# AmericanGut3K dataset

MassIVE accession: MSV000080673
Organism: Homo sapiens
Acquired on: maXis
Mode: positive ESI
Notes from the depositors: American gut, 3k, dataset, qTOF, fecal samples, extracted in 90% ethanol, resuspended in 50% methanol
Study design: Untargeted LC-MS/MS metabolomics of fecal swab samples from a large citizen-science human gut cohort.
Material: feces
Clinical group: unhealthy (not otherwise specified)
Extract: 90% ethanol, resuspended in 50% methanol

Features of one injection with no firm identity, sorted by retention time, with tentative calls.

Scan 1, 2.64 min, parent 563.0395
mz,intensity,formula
157.1012,4,
238.9147,4,
293.0139,100,C12H15BrNaO2+
294.0152,10,
295.1526,4,
299.1108,6,
311.0220,14,
316.8336,4,
481.2165,6,
547.9520,4,
Annotation: Ion formula probably C24H30Br2NaO4+.

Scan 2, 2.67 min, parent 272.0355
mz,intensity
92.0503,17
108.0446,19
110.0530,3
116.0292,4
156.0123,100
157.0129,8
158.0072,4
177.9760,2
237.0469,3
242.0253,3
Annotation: Ion formula probably C9H11N4O2S2+. What was isolated is the M+1 isotope of that ion.

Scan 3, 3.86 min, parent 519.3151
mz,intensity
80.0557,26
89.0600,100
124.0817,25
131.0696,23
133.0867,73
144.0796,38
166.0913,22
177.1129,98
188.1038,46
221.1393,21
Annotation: Ion formula probably C26H47O10+. This scan alone may not settle the call.

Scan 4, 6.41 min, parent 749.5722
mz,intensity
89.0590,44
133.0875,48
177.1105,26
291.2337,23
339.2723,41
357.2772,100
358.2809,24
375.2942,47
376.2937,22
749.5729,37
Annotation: Ion formula probably C48H77O6+. This scan alone may not settle the call.

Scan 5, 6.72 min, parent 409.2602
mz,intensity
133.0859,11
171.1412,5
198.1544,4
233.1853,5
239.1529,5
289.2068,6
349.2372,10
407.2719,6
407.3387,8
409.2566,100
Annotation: Ion formula probably C23H37O6+. This scan alone may not settle the call.

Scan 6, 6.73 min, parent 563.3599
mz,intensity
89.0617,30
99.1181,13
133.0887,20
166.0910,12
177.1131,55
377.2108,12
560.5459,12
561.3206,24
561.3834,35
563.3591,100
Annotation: No formula scored well. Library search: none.

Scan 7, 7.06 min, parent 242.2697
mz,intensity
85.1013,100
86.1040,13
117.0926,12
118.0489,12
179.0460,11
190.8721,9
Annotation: No formula scored well. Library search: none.

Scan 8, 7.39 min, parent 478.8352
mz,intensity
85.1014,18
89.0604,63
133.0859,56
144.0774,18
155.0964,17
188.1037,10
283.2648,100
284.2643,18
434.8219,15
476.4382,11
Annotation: Small ions: 89.0604 C4H9O2+, 85.1014 C6H13+. No formula scored well. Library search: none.

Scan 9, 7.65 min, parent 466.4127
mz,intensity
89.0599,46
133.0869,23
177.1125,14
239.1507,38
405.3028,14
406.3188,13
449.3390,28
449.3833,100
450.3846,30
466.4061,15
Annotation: Ion formula probably C25H56NO6+. This scan alone may not settle the call.

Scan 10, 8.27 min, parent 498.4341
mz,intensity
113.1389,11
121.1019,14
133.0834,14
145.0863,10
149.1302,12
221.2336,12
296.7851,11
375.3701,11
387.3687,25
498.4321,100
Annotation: Small ions: 145.0863 C7H13O3+, 121.1019 C9H13+. No formula scored well. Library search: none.

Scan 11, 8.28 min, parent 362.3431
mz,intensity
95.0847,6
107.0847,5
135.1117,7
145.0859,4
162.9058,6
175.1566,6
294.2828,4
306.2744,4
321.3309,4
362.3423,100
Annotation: Ion formula probably C24H44NO+. This scan alone may not settle the call.

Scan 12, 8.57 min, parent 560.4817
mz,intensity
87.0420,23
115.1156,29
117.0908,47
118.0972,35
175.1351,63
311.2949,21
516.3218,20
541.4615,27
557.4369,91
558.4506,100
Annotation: Small ions: 118.0972 C4H12N3O+. No formula scored well. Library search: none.

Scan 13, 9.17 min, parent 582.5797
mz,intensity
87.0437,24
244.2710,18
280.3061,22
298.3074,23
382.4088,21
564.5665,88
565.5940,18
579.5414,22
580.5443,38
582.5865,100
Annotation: Mass differences fit H2O to 564.5665. Small ions: 87.0437 C4H7O2+. No formula scored well. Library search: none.

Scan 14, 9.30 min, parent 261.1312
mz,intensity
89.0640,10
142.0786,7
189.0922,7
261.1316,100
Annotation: Ion formula probably C10H22NaO6+.

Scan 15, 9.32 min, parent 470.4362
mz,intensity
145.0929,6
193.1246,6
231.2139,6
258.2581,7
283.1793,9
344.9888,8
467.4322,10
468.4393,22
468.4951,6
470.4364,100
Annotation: No formula scored well. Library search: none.
